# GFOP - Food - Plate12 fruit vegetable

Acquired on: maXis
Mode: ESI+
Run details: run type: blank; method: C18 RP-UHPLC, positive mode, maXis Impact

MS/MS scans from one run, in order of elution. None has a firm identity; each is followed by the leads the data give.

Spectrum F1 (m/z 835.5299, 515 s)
strong (>30%): 575.503 [C37H67O4+] 576.507
medium (5-30%): 577.510
weak (<5%): 81.072 109.103 175.150 207.996 239.236 [C16H31O+] 263.233 313.274 314.278
Interpretation: Tentatively the lipid PI 34:2 (C43H79O13P, [M+H]+).

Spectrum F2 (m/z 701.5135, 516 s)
strong (>30%): 575.504 [C37H67O4+] 576.506
medium (5-30%): 95.086 [C7H11+] 109.100 [C8H13+] 137.135 183.043 [C12H7O2+] 239.233 263.229 313.273 [C19H37O3+] 573.485 [C37H65O4+] 575.422 577.511
weak (<5%): 245.225 [C18H29+] 337.275
Interpretation: Tentatively 1-palmitoyl-2-linoleoyl-glycero-3-phosphoethanol, CCCCCC=CCC=CCCCCCCCC(=O)OC(COC(=O)CCCCCCCCCCCCCCC)COP(=O)(O)OCC or a related isomer (C39H73O8P, [M+H]+).
Candidates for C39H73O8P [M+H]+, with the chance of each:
0.55 1-palmitoyl-2-linoleoyl-glycero-3-phosphoethanol, CCCCCC=CCC=CCCCCCCCC(=O)OC(COC(=O)CCCCCCCCCCCCCCC)COP(=O)(O)OCC
0.13 CCCCCC=CCC=CCCCCCCCC(=O)OCC(COP(=O)(O)OCC)OC(=O)CCCCCCCCCCCCCCC
0.03 CCCCCC=CCC=CCCCCCCCC(=O)OC(COC(=O)C(C)CCCCCCCCCCCCC)COP(=O)(O)OCC
0.29 not listed

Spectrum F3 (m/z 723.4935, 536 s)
strong (>30%): 148.998 [C2H7NaO4P+] 597.488 599.503 [C37H68NaO4+] 600.508 723.497 [precursor]
medium (5-30%): 95.085 [C7H11+] 263.241 337.269 [C19H38NaO3+] 575.503 576.504 595.470 598.486 601.509 721.485
Interpretation: C39H73NaO8P+; most likely C39H73O8P as [M+Na]+. No structure assigned. Another ion of the same compound would help confirm this.

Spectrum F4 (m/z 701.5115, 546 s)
strong (>30%): 575.504 [C37H67O4+] 576.505
medium (5-30%): 183.043 [C12H7O2+] 239.237 [C16H31O+] 263.238 [C18H31O+] 313.272 [C19H37O3+] 337.276 573.487 [C37H65O4+] 574.493 577.510
weak (<5%): 81.070 [C6H9+] 95.085 [C7H11+] 109.103 314.278
Interpretation: Tentatively 1-palmitoyl-2-linoleoyl-glycero-3-phosphoethanol, CCCCCC=CCC=CCCCCCCCC(=O)OC(COC(=O)CCCCCCCCCCCCCCC)COP(=O)(O)OCC or a related isomer (C39H73O8P, [M+H]+). Likely class: Glycerophospholipids.
Candidates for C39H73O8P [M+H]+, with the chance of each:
0.56 1-palmitoyl-2-linoleoyl-glycero-3-phosphoethanol, CCCCCC=CCC=CCCCCCCCC(=O)OC(COC(=O)CCCCCCCCCCCCCCC)COP(=O)(O)OCC
0.13 CCCCCC=CCC=CCCCCCCCC(=O)OCC(COP(=O)(O)OCC)OC(=O)CCCCCCCCCCCCCCC
0.03 CCCCCC=CCC=CCCCCCCCC(=O)OC(COC(=O)C(C)CCCCCCCCCCCCC)COP(=O)(O)OCC
0.28 not listed

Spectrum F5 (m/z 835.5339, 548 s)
strong (>30%): 575.504 [C37H67O4+] 576.506
medium (5-30%): 263.236 [C18H31O+] 313.273 [C19H37O3+] 577.514
weak (<5%): 109.101 207.999 239.236 [C16H31O+] 337.269 653.550
Interpretation: Tentatively the lipid PI 34:2 (C43H79O13P, [M+H]+).

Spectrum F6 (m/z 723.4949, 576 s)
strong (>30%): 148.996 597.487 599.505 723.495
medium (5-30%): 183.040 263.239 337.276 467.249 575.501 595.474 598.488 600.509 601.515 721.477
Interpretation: Composition C39H73NaO8P+; not identified further. Another ion of the same compound would help confirm this.

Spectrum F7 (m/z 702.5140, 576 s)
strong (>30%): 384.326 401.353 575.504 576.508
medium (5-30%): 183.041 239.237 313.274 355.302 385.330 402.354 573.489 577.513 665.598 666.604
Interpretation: C39H74O8P+; most likely C39H73O8P as [M+H]+. No structure assigned. The selected precursor is its M+1 isotope peak.

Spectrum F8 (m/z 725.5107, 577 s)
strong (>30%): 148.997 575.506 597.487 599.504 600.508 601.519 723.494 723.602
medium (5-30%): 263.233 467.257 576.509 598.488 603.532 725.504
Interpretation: Composition C41H74O8P+; not identified further. A better scan would help confirm this.

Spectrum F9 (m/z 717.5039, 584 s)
strong (>30%): 575.504 [C37H67O4+] 576.509
medium (5-30%): 117.093 123.114 148.998 175.132 [C9H19O3+] 263.233 306.281 389.251 447.294 573.483 577.520 [C37H69O4+] 595.474 597.482 [C32H70O7P+]
Interpretation: Best ion formula, uncertain: C39H74O9P+. A better scan would help confirm this.
Candidates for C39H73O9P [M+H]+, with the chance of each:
0.24 Phosphatidyl ethanol, CCCCCCC=CCCCCCCCC(=O)OC(COC(=O)CCCCCCCC=CCCCCCCCC)COP(=O)(O)OCCO
0.18 CCCCCCC=CCCCCCCCCCC(=O)OC(COC(=O)CCCCCCCC=CCCCCCC)COP(=O)(O)OCCO
0.58 not listed

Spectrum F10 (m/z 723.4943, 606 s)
strong (>30%): 148.997 [C2H7NaO4P+] 597.486 599.502 [C37H68NaO4+] 723.493 [precursor]
medium (5-30%): 95.085 [C7H11+] 263.237 [C18H31O+] 467.253 [C23H41NaO6P+] 575.504 576.505 595.467 598.493 [C37H67NaO4+•] 600.504 601.515 [C37H70NaO4+] 721.481
Interpretation: Tentatively 1-palmitoyl-2-linoleoyl-glycero-3-phosphoethanol, CCCCCC=CCC=CCCCCCCCC(=O)OC(COC(=O)CCCCCCCCCCCCCCC)COP(=O)(O)OCC or a related isomer (C39H73O8P, [M+Na]+).

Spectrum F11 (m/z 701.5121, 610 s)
strong (>30%): 575.504 [C37H67O4+] 576.507
medium (5-30%): 183.042 [C5H12O5P+] 239.237 [C16H31O+] 263.237 [C18H31O+] 313.273 [C19H37O3+] 337.273 [C21H37O3+] 573.490 [C37H65O4+] 574.493 577.511
weak (<5%): 95.085 [C7H11+] 121.100 123.117 135.116
Interpretation: Tentatively 1-palmitoyl-2-linoleoyl-glycero-3-phosphoethanol, CCCCCC=CCC=CCCCCCCCC(=O)OC(COC(=O)CCCCCCCCCCCCCCC)COP(=O)(O)OCC or a related isomer (C39H73O8P, [M+H]+). Likely class: Glycerophospholipids.
Candidates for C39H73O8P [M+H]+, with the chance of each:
0.56 1-palmitoyl-2-linoleoyl-glycero-3-phosphoethanol, CCCCCC=CCC=CCCCCCCCC(=O)OC(COC(=O)CCCCCCCCCCCCCCC)COP(=O)(O)OCC
0.13 CCCCCC=CCC=CCCCCCCCC(=O)OCC(COP(=O)(O)OCC)OC(=O)CCCCCCCCCCCCCCC
0.03 CCCCCC=CCC=CCCCCCCCC(=O)OC(COC(=O)C(C)CCCCCCCCCCCCC)COP(=O)(O)OCC
0.28 not listed

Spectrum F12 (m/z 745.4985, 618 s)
strong (>30%): 148.997 [C2H7NaO4P+] 571.471 572.475 621.488 [C34H70O7P+]
medium (5-30%): 311.260 [C19H35O3+] 467.260 573.479 575.506 [C37H67O4+] 599.502 600.502 601.514 [C37H70NaO4+] 603.532 [C37H72NaO4+] 622.484 [C37H66O7+•] 623.493
Interpretation: Best ion formula, uncertain: C38H75NaO10P+.

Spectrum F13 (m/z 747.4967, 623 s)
strong (>30%): 148.997 [C2H7NaO4P+] 572.472 621.486 745.473 747.494 [precursor]
medium (5-30%): 467.253 573.482 575.503 599.498 600.506 603.535 622.486 623.500 [C39H68NaO4+] 625.518 [C39H70NaO4+]
Interpretation: C41H73NaO8P+; most likely C41H73O8P as [M+Na]+. No structure assigned. Likely class: Glycerophospholipids.
Candidates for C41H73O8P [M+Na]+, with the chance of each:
0.30 CCCCCC=CCC=CCCCCCCCC(=O)OCC(COP(=O)(O)OCC)OC(=O)CCCCCCCC=CCC=CCCCCC
0.11 CCCCCC=CCC=CCC=CCC=CCCCC(=O)OC(COC(=O)CCCCCCCCCCCCCCC)COP(=O)(O)OCC
0.59 not listed

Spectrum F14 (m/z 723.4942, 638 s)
strong (>30%): 148.997 [C2H7NaO4P+] 575.504 597.487 599.503 [C37H68NaO4+] 723.493 [precursor]
medium (5-30%): 167.008 [C2H9NaO5P+] 263.237 [C18H31O+] 467.252 [C23H41NaO6P+] 576.513 595.470 598.488 600.507 601.518 [C37H70NaO4+] 721.483
Interpretation: Tentatively CCCCCC=CCC=CCCCCCCCC(=O)OCC(COP(=O)(O)OCC)OC(=O)CCCCCCCCCCCCCCC or a related isomer (C39H73O8P, [M+Na]+). Likely class: Glycerophospholipids.
Candidates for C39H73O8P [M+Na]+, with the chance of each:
0.30 1-palmitoyl-2-linoleoyl-glycero-3-phosphoethanol, CCCCCC=CCC=CCCCCCCCC(=O)OC(COC(=O)CCCCCCCCCCCCCCC)COP(=O)(O)OCC
0.20 CCCCCC=CCC=CCCCCCCCC(=O)OCC(COP(=O)(O)OCC)OC(=O)CCCCCCCCCCCCCCC
0.04 CCCCCC=CCC=CCCCCCCCC(=O)OC(COC(=O)C(C)CCCCCCCCCCCCC)COP(=O)(O)OCC
0.46 not listed

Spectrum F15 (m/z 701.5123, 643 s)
strong (>30%): 575.503 [C37H67O4+] 576.506
medium (5-30%): 183.041 [C5H12O5P+] 239.237 [C16H31O+] 263.236 [C18H31O+] 313.273 [C19H37O3+] 337.274 [C21H37O3+] 573.490 [C37H65O4+] 574.492 577.512
weak (<5%): 95.085 109.101 123.116 137.133
Interpretation: Tentatively 1-palmitoyl-2-linoleoyl-glycero-3-phosphoethanol, CCCCCC=CCC=CCCCCCCCC(=O)OC(COC(=O)CCCCCCCCCCCCCCC)COP(=O)(O)OCC or a related isomer (C39H73O8P, [M+H]+). Likely class: Glycerophospholipids.
Candidates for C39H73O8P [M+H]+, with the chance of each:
0.56 1-palmitoyl-2-linoleoyl-glycero-3-phosphoethanol, CCCCCC=CCC=CCCCCCCCC(=O)OC(COC(=O)CCCCCCCCCCCCCCC)COP(=O)(O)OCC
0.13 CCCCCC=CCC=CCCCCCCCC(=O)OCC(COP(=O)(O)OCC)OC(=O)CCCCCCCCCCCCCCC
0.03 CCCCCC=CCC=CCCCCCCCC(=O)OC(COC(=O)C(C)CCCCCCCCCCCCC)COP(=O)(O)OCC
0.28 not listed

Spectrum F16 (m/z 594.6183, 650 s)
strong (>30%): 282.315 [C19H40N+]
medium (5-30%): 268.301 [C18H38N+] 283.319 520.583 [C36H74N+ (C3H6O2 lost)] 594.616 [precursor]
weak (<5%): 284.323 296.330 308.296 310.313 327.335 521.589
Interpretation: Best ion formula, uncertain: C39H80NO2+.

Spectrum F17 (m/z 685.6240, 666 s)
strong (>30%): 384.326 [C26H42NO+] 386.342 [C26H44NO+]
medium (5-30%): 105.067 [C3H9N2O2+] 355.298 385.330 387.346 401.353 [C26H45N2O+] 403.369 [C26H47N2O+] 513.258 569.322 573.486 574.492 667.615 [C44H79N2O2+ (H2O lost)] 668.614
Interpretation: Best ion formula, uncertain: C44H81N2O3+.
Candidates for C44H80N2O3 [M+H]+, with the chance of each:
0.26 CCCCCCCCCCCCCCCCCC(=O)NCc1cccc(CNC(=O)CCCCCCCCCCC(O)CCCCCC)c1
0.74 not listed

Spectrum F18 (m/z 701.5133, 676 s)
strong (>30%): 575.504 [C37H67O4+] 576.507
medium (5-30%): 95.085 [C7H11+] 183.039 263.236 [C18H31O+] 313.275 [C19H37O3+] 337.273 [C21H37O3+] 573.489 [C37H65O4+] 574.495 577.512 699.461
weak (<5%): 123.117 [C9H15+] 239.236 [C16H31O+] 698.448
Interpretation: Tentatively 1-palmitoyl-2-linoleoyl-glycero-3-phosphoethanol, CCCCCC=CCC=CCCCCCCCC(=O)OC(COC(=O)CCCCCCCCCCCCCCC)COP(=O)(O)OCC or a related isomer (C39H73O8P, [M+H]+). Likely class: Glycerophospholipids.
Candidates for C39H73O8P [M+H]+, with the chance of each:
0.55 1-palmitoyl-2-linoleoyl-glycero-3-phosphoethanol, CCCCCC=CCC=CCCCCCCCC(=O)OC(COC(=O)CCCCCCCCCCCCCCC)COP(=O)(O)OCC
0.13 CCCCCC=CCC=CCCCCCCCC(=O)OCC(COP(=O)(O)OCC)OC(=O)CCCCCCCCCCCCCCC
0.03 CCCCCC=CCC=CCCCCCCCC(=O)OC(COC(=O)C(C)CCCCCCCCCCCCC)COP(=O)(O)OCC
0.29 not listed

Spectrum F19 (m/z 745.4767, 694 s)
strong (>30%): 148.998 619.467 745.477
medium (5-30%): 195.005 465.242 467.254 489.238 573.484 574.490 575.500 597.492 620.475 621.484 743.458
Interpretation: Candidate ion formulas, none certain: C38H70N2O10P+ (score 0.08, explains 96%).

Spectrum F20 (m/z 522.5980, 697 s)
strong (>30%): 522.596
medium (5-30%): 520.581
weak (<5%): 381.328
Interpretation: Best ion formula, uncertain: C36H76N+.

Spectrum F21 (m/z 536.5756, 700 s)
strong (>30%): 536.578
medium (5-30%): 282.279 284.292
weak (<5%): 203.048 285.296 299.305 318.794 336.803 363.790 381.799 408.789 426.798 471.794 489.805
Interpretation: Composition C36H74NO+; not identified further. A better scan would help confirm this.

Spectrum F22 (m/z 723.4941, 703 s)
strong (>30%): 148.997 [C2H7NaO4P+] 575.507 [C37H67O4+] 597.485 598.490 [C37H67NaO4+•] 723.493 [precursor]
medium (5-30%): 167.007 443.254 467.260 576.509 599.498 [C37H68NaO4+] 667.455 667.801 721.478
weak (<5%): 109.102 [C8H13+]
Interpretation: Tentatively CCCCCC=CCC=CCCCCCCCC(=O)OCC(COP(=O)(O)OCC)OC(=O)CCCCCCCCCCCCCCC or a related isomer (C39H73O8P, [M+Na]+). Likely class: Glycerophospholipids.
Candidates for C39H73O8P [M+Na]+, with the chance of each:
0.30 1-palmitoyl-2-linoleoyl-glycero-3-phosphoethanol, CCCCCC=CCC=CCCCCCCCC(=O)OC(COC(=O)CCCCCCCCCCCCCCC)COP(=O)(O)OCC
0.20 CCCCCC=CCC=CCCCCCCCC(=O)OCC(COP(=O)(O)OCC)OC(=O)CCCCCCCCCCCCCCC
0.04 CCCCCC=CCC=CCCCCCCCC(=O)OC(COC(=O)C(C)CCCCCCCCCCCCC)COP(=O)(O)OCC
0.46 not listed

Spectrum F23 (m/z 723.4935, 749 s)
strong (>30%): 148.997 [C2H7NaO4P+] 597.485 723.490 [precursor]
medium (5-30%): 167.007 [C2H9NaO5P+] 467.257 575.500 576.510 595.472 598.490 599.491 685.437
weak (<5%): 443.254 577.516 721.472
Interpretation: Tentatively CCCCCC=CCC=CCCCCCCCC(=O)OCC(COP(=O)(O)OCC)OC(=O)CCCCCCCCCCCCCCC or a related isomer (C39H73O8P, [M+Na]+). Likely class: Glycerophospholipids.
Candidates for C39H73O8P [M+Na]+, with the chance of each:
0.30 1-palmitoyl-2-linoleoyl-glycero-3-phosphoethanol, CCCCCC=CCC=CCCCCCCCC(=O)OC(COC(=O)CCCCCCCCCCCCCCC)COP(=O)(O)OCC
0.20 CCCCCC=CCC=CCCCCCCCC(=O)OCC(COP(=O)(O)OCC)OC(=O)CCCCCCCCCCCCCCC
0.04 CCCCCC=CCC=CCCCCCCCC(=O)OC(COC(=O)C(C)CCCCCCCCCCCCC)COP(=O)(O)OCC
0.46 not listed

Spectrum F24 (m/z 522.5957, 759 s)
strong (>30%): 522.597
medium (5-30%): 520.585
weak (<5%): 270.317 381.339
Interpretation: Composition C36H76N+; not identified further. A better scan would help confirm this.

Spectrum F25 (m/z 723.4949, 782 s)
strong (>30%): 148.996 [C2H7NaO4P+] 597.486 723.492 [precursor]
medium (5-30%): 167.008 [C2H9NaO5P+] 467.252 [C23H41NaO6P+] 575.502 576.504 598.488 599.499 [C37H68NaO4+] 721.474
weak (<5%): 443.254 461.263 [C21H43NaO7P+] 577.510 615.495
Interpretation: Tentatively CCCCCC=CCC=CCCCCCCCC(=O)OCC(COP(=O)(O)OCC)OC(=O)CCCCCCCCCCCCCCC or a related isomer (C39H73O8P, [M+Na]+). Likely class: Glycerophospholipids.
Candidates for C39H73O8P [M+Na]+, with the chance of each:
0.30 1-palmitoyl-2-linoleoyl-glycero-3-phosphoethanol, CCCCCC=CCC=CCCCCCCCC(=O)OC(COC(=O)CCCCCCCCCCCCCCC)COP(=O)(O)OCC
0.20 CCCCCC=CCC=CCCCCCCCC(=O)OCC(COP(=O)(O)OCC)OC(=O)CCCCCCCCCCCCCCC
0.04 CCCCCC=CCC=CCCCCCCCC(=O)OC(COC(=O)C(C)CCCCCCCCCCCCC)COP(=O)(O)OCC
0.46 not listed

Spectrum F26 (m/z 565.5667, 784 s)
strong (>30%): 282.278 [C18H36NO+] 310.310 [C20H40NO+]
medium (5-30%): 281.296 [C18H37N2+] 283.283 299.304 [C18H39N2O+] 300.309 309.325 [C20H41N2+] 311.313 327.335 328.338 565.568 [precursor]
weak (<5%): 562.331 562.624 563.359
Interpretation: Tentatively N-[2-(hexadecanoylamino)ethyl]octadecanamide, CCCCCCCCCCCCCCCCCC(=O)NCCNC(=O)CCCCCCCCCCCCCCC or a related isomer (C36H72N2O2, [M+H]+). Likely class: Fatty Acyls.
Candidates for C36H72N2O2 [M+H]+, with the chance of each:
0.58 N-[2-(hexadecanoylamino)ethyl]octadecanamide, CCCCCCCCCCCCCCCCCC(=O)NCCNC(=O)CCCCCCCCCCCCCCC
0.42 not listed

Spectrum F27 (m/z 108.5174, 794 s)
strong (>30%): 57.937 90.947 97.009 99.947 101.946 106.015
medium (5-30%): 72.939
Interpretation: Likely inorganic or metal-containing ion. A better scan would help confirm this.
